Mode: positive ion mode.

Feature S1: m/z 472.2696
mz:241.123 int:110 C16H17O2+
mz:261.149 int:83 C16H21O3+
mz:270.125 int:81
mz:285.150 int:128
mz:287.129 int:48 C17H19O4+
mz:297.149 int:80 C19H21O3+
mz:311.166 int:137 C20H23O3+
mz:312.172 int:999 C20H24O3+•
mz:313.175 int:146
mz:339.197 int:46 C22H27O3+
Result: Likely formula C27H34O6 ([M+NH4]+, ion C27H38NO6+). (p = 0.86). Elutes at 5.4 min.

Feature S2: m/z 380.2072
mz:71.050 int:224 C4H7O+
mz:127.039 int:635 C6H7O3+
mz:191.071 int:136 C11H11O3+
mz:193.087 int:132 C11H13O3+
mz:219.066 int:94 C12H11O4+
mz:233.117 int:999 C14H17O3+
mz:234.121 int:72
mz:247.213 int:41
mz:251.092 int:208 C13H15O5+
mz:261.113 int:338 C15H17O4+
mz:261.149 int:112 C16H21O3+
mz:262.115 int:44
mz:265.144 int:46 C15H21O4+
mz:289.145 int:46
mz:293.139 int:152 C16H21O5+
Result: Likely formula C20H26O6 ([M+NH4]+, ion C20H30NO6+). (p = 0.78). Elutes at 5.4 min.

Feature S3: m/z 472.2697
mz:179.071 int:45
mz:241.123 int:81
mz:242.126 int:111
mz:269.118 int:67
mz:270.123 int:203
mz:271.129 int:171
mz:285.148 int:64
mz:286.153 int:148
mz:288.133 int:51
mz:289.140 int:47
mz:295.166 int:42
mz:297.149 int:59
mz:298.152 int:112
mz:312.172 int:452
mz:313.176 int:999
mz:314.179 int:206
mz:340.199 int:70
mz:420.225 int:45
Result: Tentative composition C27H38NO6+. A better scan would help confirm this. Some main peaks are unassigned, so the spectrum may be mixed. Elutes at 5.5 min.

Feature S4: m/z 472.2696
mz:179.070 int:50 C10H11O3+
mz:241.123 int:120 C16H17O2+
mz:269.117 int:114 C17H17O3+
mz:270.125 int:159 C17H18O3+•
mz:271.129 int:59
mz:285.149 int:129 C18H21O3+
mz:286.152 int:41
mz:288.135 int:48
mz:297.149 int:114 C19H21O3+
mz:311.165 int:79 C20H23O3+
mz:312.172 int:999 C20H24O3+•
mz:313.176 int:331
mz:339.195 int:45
Result: Likely formula C27H34O6 ([M+NH4]+, ion C27H38NO6+). (p = 0.88). Elutes at 5.5 min.

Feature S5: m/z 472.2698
mz:213.091 int:47 C14H13O2+
mz:241.122 int:99 C16H17O2+
mz:251.164 int:41 C15H23O3+
mz:269.117 int:102
mz:270.125 int:117 C17H18O3+•
mz:285.150 int:133 C18H21O3+
mz:288.136 int:48
mz:297.149 int:111 C19H21O3+
mz:311.165 int:175 C20H23O3+
mz:312.173 int:999 C20H24O3+•
mz:313.176 int:197
mz:419.221 int:104 C27H31O4+
mz:420.221 int:49
Result: Likely formula C27H34O6 ([M+NH4]+, ion C27H38NO6+). (p = 0.86). Elutes at 5.5 min.

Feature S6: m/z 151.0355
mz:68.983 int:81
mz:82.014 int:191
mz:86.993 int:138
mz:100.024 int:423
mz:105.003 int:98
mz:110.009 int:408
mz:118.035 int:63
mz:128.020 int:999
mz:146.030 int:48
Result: Probably not a sample metabolite as such: magnesium adduct ion, MgC5H7N2O2+. (p = 0.79). Elutes at 5.5 min.

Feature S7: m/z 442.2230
mz:189.093 int:78
mz:217.088 int:78
mz:229.087 int:91 C14H13O3+
mz:231.065 int:85 C13H11O4+
mz:257.083 int:90
mz:259.168 int:86
mz:261.115 int:132 C18H15NO+•
mz:273.113 int:122 C16H17O4+
mz:285.112 int:218 C17H17O4+
mz:285.146 int:88
mz:286.120 int:137 C17H18O4+•
mz:287.165 int:209 C18H23O3+
mz:295.098 int:199 C18H15O4+
mz:315.159 int:212 C19H23O4+
mz:323.093 int:81
mz:323.128 int:83 C20H19O4+
mz:327.159 int:125 C20H23O4+
mz:328.166 int:151
mz:337.144 int:999 C21H21O4+
mz:337.181 int:104 C22H25O3+
mz:341.137 int:135
mz:365.137 int:202
mz:379.191 int:608 C24H27O4+
mz:380.194 int:96
mz:383.146 int:825
mz:383.187 int:289 C23H27O5+
mz:384.150 int:89
mz:425.197 int:397 C25H29O6+
Result: Likely formula C25H28O6 ([M+NH4]+, ion C25H32NO6+). (p = 0.84). Elutes at 5.5 min.

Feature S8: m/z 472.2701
mz:125.060 int:46 C7H9O2+
mz:135.081 int:58 C9H11O+
mz:179.071 int:128 C10H11O3+
mz:233.118 int:54 C14H17O3+
mz:241.123 int:47 C16H17O2+
mz:251.165 int:52 C15H23O3+
mz:269.117 int:110 C17H17O3+
mz:270.125 int:224 C17H18O3+•
mz:271.129 int:82
mz:285.149 int:123 C18H21O3+
mz:287.127 int:43 C17H19O4+
mz:288.135 int:93
mz:297.149 int:107 C19H21O3+
mz:311.164 int:90 C20H23O3+
mz:312.172 int:999 C20H24O3+•
mz:313.176 int:300
mz:330.182 int:99
mz:331.188 int:42
mz:419.221 int:67 C27H31O4+
Result: Likely formula C27H34O6 ([M+NH4]+, ion C27H38NO6+). (p = 0.86). Elutes at 5.6 min.

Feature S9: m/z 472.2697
mz:135.081 int:45 C9H11O+
mz:179.071 int:126 C10H11O3+
mz:241.123 int:49 C16H17O2+
mz:269.118 int:121 C17H17O3+
mz:270.125 int:250 C17H18O3+•
mz:277.144 int:51 C16H21O4+
mz:285.148 int:126 C18H21O3+
mz:287.130 int:44
mz:288.135 int:66
mz:297.149 int:102 C19H21O3+
mz:311.166 int:93
mz:312.172 int:999 C20H24O3+•
mz:313.176 int:140
mz:330.184 int:69
mz:377.174 int:50 C24H25O4+
mz:395.187 int:52 C24H27O5+
mz:419.223 int:64 C27H31O4+
mz:437.232 int:54
Result: Likely formula C27H34O6 ([M+NH4]+, ion C27H38NO6+). (p = 0.86). Elutes at 5.6 min.

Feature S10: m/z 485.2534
mz:59.050 int:103 C3H7O+
mz:73.065 int:115 C4H9O+
mz:97.065 int:166 C6H9O+
mz:125.060 int:79 C7H9O2+
mz:189.091 int:81 C12H13O2+
mz:217.087 int:164 C13H13O3+
mz:217.122 int:79
mz:231.139 int:136 C15H19O2+
mz:241.123 int:215 C16H17O2+
mz:244.072 int:141
mz:245.080 int:123 C14H13O4+
mz:247.097 int:153 C14H15O4+
mz:259.133 int:688 C16H19O3+
mz:260.136 int:214
mz:261.148 int:167 C16H21O3+
mz:276.100 int:180 C15H16O5+•
mz:277.106 int:92
mz:287.128 int:536 C17H19O4+
mz:288.132 int:174
mz:289.144 int:403 C17H21O4+
mz:299.129 int:90 C18H19O4+
mz:308.140 int:107 C20H20O3+•
mz:319.155 int:999 C18H23O5+
mz:320.157 int:360
mz:326.152 int:508 C20H22O4+•
mz:341.139 int:87 C20H21O5+
mz:341.175 int:285 C21H25O4+
mz:342.180 int:115
Result: Tentative composition C28H37O7+. (p = 0.75). Elutes at 5.7 min.

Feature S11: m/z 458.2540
mz:67.055 int:50 C5H7+
mz:95.086 int:89 C7H11+
mz:99.044 int:49 C5H7O2+
mz:107.967 int:50
mz:111.081 int:93 C7H11O+
mz:115.075 int:47 C6H11O2+
mz:123.042 int:53
mz:123.081 int:79
mz:125.060 int:48 C7H9O2+
mz:127.039 int:286 C6H7O3+
mz:137.060 int:50 C8H9O2+
mz:139.076 int:209 C8H11O2+
mz:207.102 int:48 C12H15O3+
mz:229.123 int:136 C15H17O2+
mz:233.116 int:81
mz:235.097 int:115 C13H15O4+
mz:243.102 int:171 C15H15O3+
mz:247.134 int:73 C15H19O3+
mz:261.113 int:999 C15H17O4+
mz:262.116 int:113
mz:275.127 int:89 C16H19O4+
mz:276.131 int:57
mz:302.151 int:87
mz:303.161 int:62
mz:335.164 int:53
mz:353.175 int:208 C22H25O4+
mz:395.224 int:209
mz:408.049 int:46
Result: Tentative composition C26H36NO6+. (p = 0.81). Elutes at 5.7 min.

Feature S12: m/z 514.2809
mz:193.087 int:999 C11H13O3+
mz:194.090 int:61
mz:219.102 int:188 C13H15O3+
mz:233.117 int:42 C14H17O3+
mz:235.097 int:591 C13H15O4+
mz:247.097 int:166 C14H15O4+
mz:261.149 int:344 C16H21O3+
mz:289.144 int:402 C17H21O4+
mz:290.146 int:44
mz:395.185 int:60 C24H27O5+
Result: Tentative composition C29H40NO7+. (p = 0.58). Elutes at 5.7 min.

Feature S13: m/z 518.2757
mz:97.065 int:158 C6H9O+
mz:104.107 int:179
mz:121.065 int:460 C8H9O+
mz:125.060 int:157 C7H9O2+
mz:149.097 int:46 C10H13O+
mz:164.083 int:153 C10H12O2+•
mz:165.090 int:79 C10H13O2+
mz:177.056 int:65 C10H9O3+
mz:177.092 int:194 C11H13O2+
mz:193.955 int:49
mz:205.086 int:999 C12H13O3+
mz:219.102 int:75 C13H15O3+
mz:225.127 int:57 C16H17O+
mz:229.086 int:240 C14H13O3+
mz:243.138 int:255 C16H19O2+
mz:247.096 int:146 C14H15O4+
mz:271.133 int:802 C17H19O3+
mz:289.144 int:691 C17H21O4+
mz:290.147 int:65
mz:345.169 int:179 C20H25O5+
mz:476.177 int:87
Result: Likely formula C28H36O8 ([M+NH4]+, ion C28H40NO8+). A better scan would help confirm this. (p = 0.74). Elutes at 5.7 min.

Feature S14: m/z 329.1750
mz:71.050 int:412 C4H7O+
mz:97.065 int:77 C6H9O+
mz:107.967 int:72
mz:109.102 int:54 C8H13+
mz:123.042 int:69
mz:123.081 int:89
mz:137.057 int:52
mz:181.083 int:45
mz:183.063 int:49
mz:189.091 int:128 C12H13O2+
mz:197.079 int:68
mz:217.086 int:220 C13H13O3+
mz:222.230 int:49
mz:231.139 int:132 C15H19O2+
mz:241.123 int:635 C16H17O2+
mz:242.125 int:41
mz:255.121 int:137
mz:259.133 int:999 C16H19O3+
mz:260.136 int:82
mz:310.309 int:94
mz:329.173 int:167 C20H25O4+ (precursor)
Result: Likely formula C20H24O4 ([M+H]+, ion C20H25O4+). (p = 0.85). Elutes at 5.7 min.

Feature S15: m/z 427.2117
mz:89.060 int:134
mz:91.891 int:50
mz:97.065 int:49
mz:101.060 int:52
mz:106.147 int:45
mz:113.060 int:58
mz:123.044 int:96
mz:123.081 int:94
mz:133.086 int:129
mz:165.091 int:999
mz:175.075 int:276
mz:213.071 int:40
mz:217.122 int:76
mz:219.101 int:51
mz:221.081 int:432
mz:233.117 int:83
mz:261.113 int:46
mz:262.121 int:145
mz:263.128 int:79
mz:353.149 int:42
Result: Candidate ion formulas, none certain: C25H31O6+ (score 0.79, explains 87%). Under C25H31O6+: assigned ions: 263.128 C15H19O4+, 261.113 C15H17O4+, 233.117 C14H17O3+, 221.081 C12H13O4+, 217.122 C14H17O2+, 213.071 C17H9+, 175.075 C11H11O2+, 165.091 C10H13O2+, 123.044 C7H7O2+, 113.060 C6H9O2+, 101.060 C5H9O2+, 97.065 C6H9O+. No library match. Elutes at 5.7 min.

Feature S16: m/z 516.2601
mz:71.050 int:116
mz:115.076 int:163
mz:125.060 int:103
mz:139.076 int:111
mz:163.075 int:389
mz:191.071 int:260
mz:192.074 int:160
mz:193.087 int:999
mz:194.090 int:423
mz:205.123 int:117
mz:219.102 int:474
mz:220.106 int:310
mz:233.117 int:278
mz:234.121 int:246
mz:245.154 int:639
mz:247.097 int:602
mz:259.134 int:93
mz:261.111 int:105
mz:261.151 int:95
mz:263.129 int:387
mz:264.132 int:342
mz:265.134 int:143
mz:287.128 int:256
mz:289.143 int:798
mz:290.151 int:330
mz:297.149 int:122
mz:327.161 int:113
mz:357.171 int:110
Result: By mass alone: 125.060 C7H9O2+, 115.076 C6H11O2+, 71.050 C4H7O+. No confident formula. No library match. Elutes at 5.7 min.

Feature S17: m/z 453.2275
mz:323.129 int:42 C20H19O4+
mz:337.144 int:999 C21H21O4+
mz:338.148 int:147
mz:349.108 int:45
mz:352.167 int:479 C22H24O4+•
mz:353.172 int:88
mz:365.174 int:79
mz:367.118 int:257 C21H19O6+
mz:411.179 int:55
mz:453.225 int:108 C27H33O6+ (precursor)
Result: Likely formula C27H32O6 ([M+H]+, ion C27H33O6+). (p = 0.89). Elutes at 5.8 min.

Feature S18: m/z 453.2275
mz:337.144 int:999 C21H21O4+
mz:338.147 int:411
mz:339.154 int:64
mz:349.108 int:46
mz:350.114 int:44
mz:352.167 int:542 C22H24O4+•
mz:353.171 int:186
mz:365.175 int:83 C23H25O4+
mz:367.118 int:298 C21H19O6+
mz:368.121 int:101
mz:411.180 int:76 C24H27O6+
mz:453.227 int:93 C27H33O6+ (precursor)
Result: Likely formula C27H32O6 ([M+H]+, ion C27H33O6+). (p = 0.89). Elutes at 5.8 min.

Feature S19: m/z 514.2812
mz:71.050 int:52 C4H7O+
mz:191.071 int:283 C11H11O3+
mz:192.074 int:191
mz:193.087 int:999 C11H13O3+
mz:194.090 int:624
mz:195.092 int:127
mz:219.102 int:360 C13H15O3+
mz:220.106 int:290
mz:233.117 int:248 C14H17O3+
mz:234.121 int:236
mz:261.112 int:45
mz:262.116 int:57
mz:263.128 int:380 C15H19O4+
mz:264.132 int:396
mz:265.133 int:89
mz:289.142 int:47
Result: Tentative composition C29H40NO7+. Another ion of the same compound would help confirm this. (p = 0.53). Elutes at 5.8 min.

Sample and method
Organism or sample type: Homo sapiens
Instrument: Q Exactive
Study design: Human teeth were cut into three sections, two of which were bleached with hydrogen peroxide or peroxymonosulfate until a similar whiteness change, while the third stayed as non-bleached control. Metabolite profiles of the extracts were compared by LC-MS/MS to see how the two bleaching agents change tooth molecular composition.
Material: tooth crown (enamel and dentin)
Method: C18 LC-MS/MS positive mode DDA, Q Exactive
Treatment: peroxymonosulfate bleaching
Data set: phase 3 300 human teeth samples
Tags: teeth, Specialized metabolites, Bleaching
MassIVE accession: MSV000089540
